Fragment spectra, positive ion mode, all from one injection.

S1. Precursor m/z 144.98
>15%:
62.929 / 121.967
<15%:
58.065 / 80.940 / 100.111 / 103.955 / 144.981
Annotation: Likely inorganic or metal-containing ion. Estimated probability 0.80. Eluted at 17.4 min.

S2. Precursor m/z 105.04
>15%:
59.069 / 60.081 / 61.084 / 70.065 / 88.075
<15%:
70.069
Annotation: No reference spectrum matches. No confident formula. Eluted at 17.4 min.

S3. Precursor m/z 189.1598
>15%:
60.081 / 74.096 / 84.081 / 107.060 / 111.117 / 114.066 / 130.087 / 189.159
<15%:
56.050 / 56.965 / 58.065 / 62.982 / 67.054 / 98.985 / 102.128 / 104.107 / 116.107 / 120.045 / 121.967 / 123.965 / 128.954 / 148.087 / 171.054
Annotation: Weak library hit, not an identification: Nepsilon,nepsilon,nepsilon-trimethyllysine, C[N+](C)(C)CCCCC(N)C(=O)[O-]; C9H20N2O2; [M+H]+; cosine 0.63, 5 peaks. No confident formula. Fragments with one fitting formula: 130.087 C6H12NO2+, 116.107 C6H14NO+, 104.107 C5H14NO+, 102.128 C6H16N+, 84.081 C5H10N+, 74.096 C4H12N+, 60.081 C3H10N+. Commonly read as 84.081 (lysine or pipecolate immonium), though other structures fit. Eluted at 17.4 min.

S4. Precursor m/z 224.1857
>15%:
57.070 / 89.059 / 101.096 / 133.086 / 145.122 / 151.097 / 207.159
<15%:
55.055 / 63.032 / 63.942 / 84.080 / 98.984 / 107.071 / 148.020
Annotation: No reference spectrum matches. No confident formula. Fragments with one fitting formula: 151.097 C7H11N4+, 107.071 C4H11O3+. Eluted at 17.4 min.

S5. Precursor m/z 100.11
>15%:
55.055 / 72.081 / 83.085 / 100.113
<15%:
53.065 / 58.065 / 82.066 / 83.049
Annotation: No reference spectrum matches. No confident formula. Fragments with one fitting formula: 83.085 C6H11+. Eluted at 17.4 min.

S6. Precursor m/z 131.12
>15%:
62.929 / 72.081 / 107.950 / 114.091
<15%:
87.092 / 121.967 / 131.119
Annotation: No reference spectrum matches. No confident formula. Fragments with one fitting formula: 87.092 C4H11N2+, 72.081 C4H10N+. Eluted at 17.5 min.

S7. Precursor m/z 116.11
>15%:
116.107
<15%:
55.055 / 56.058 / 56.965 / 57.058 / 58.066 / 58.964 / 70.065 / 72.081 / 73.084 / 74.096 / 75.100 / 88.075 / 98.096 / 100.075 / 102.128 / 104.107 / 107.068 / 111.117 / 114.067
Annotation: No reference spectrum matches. No confident formula. Eluted at 17.5 min.

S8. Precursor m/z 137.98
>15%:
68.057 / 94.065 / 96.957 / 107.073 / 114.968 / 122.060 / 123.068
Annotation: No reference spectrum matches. No confident formula. Eluted at 17.5 min.

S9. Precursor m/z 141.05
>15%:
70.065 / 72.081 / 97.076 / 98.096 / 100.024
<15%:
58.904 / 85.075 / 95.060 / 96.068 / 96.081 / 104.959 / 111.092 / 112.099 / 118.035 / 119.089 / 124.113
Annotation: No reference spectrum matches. No confident formula. Eluted at 17.6 min.

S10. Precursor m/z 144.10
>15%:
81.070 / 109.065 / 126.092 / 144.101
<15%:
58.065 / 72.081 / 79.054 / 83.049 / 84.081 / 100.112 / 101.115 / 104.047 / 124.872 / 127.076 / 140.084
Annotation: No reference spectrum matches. No confident formula. Fragments with one fitting formula: 81.070 C6H9+, 72.081 C4H10N+. Eluted at 17.6 min.

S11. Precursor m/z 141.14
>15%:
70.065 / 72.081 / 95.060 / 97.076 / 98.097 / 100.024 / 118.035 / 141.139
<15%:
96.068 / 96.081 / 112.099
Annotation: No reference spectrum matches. No confident formula. Fragments with one fitting formula: 98.097 C6H12N+, 97.076 C5H9N2+, 96.081 C6H10N+, 72.081 C4H10N+, 70.065 C4H8N+. Commonly read as 70.065 (proline immonium), though other structures fit. Eluted at 17.6 min.

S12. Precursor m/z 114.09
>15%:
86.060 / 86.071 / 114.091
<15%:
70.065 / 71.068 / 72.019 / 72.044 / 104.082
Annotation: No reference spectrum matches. No confident formula. Fragments with one fitting formula: 86.071 C3H8N3+, 86.060 C4H8NO+, 72.044 C3H6NO+, 70.065 C4H8N+. Eluted at 17.6 min.

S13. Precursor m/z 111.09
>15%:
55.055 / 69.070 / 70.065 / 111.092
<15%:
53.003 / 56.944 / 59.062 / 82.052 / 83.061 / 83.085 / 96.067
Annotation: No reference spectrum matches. No confident formula. Fragments with one fitting formula: 83.061 C4H7N2+, 70.065 C4H8N+, 69.070 C5H9+. Commonly read as 70.065 (proline immonium), though other structures fit. Eluted at 17.7 min.

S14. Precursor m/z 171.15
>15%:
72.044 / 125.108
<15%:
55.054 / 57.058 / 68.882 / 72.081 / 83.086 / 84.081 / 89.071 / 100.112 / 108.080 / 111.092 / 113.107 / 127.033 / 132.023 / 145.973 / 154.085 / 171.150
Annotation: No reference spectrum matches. No confident formula. Fragments with one fitting formula: 125.108 C7H13N2+, 100.112 C6H14N+, 89.071 C3H9N2O+, 84.081 C5H10N+, 72.081 C4H10N+, 72.044 C3H6NO+. Eluted at 17.7 min.

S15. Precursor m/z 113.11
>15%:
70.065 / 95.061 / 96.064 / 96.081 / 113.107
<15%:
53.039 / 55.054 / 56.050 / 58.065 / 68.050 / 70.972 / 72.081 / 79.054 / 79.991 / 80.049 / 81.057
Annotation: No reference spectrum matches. No confident formula. Eluted at 17.7 min.

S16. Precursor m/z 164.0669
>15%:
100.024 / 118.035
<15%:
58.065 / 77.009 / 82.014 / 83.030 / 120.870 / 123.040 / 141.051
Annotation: Probably not a sample metabolite as such: magnesium adduct ion, MgC6H10N3O+. Estimated probability 0.56. Eluted at 17.8 min.

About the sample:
Organism or sample type: Homo sapiens
Instrument: Q Exactive
Sample metadata: clinical group: resistant hypertension patients; material: urine; extract: chloroform/methanol/water (1:3:1); method: pHILIC, Q Exactive, positive mode MS/MS; smoking: ExSmoker
Title: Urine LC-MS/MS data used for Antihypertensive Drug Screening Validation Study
